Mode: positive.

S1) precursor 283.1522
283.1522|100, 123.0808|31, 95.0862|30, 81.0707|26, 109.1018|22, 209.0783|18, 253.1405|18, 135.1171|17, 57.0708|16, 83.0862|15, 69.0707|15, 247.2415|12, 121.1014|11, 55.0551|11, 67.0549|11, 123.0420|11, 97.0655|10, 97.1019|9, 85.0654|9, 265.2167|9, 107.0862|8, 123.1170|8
By mass alone: 123.1170 C9H15+, 121.1014 C9H13+, 109.1018 C8H13+, 107.0862 C8H11+, 97.1019 C7H13+, 97.0655 C6H9O+, 95.0862 C7H11+, 85.0654 C5H9O+, 83.0862 C6H11+, 81.0707 C6H9+, 69.0707 C5H9+, 67.0549 C5H7+, 57.0708 C4H9+, 55.0551 C4H7+. tR 264 s.

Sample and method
Source given for the study: Homo sapiens
Acquired on: Q Exactive
Preparation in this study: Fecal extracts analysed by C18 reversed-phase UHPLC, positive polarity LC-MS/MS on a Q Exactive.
Run details: method: C18 RP-UHPLC, positive LC-MS/MS, Q Exactive
Project: SEED - Hyperbaric Follow-Up Nov 2020
Accession: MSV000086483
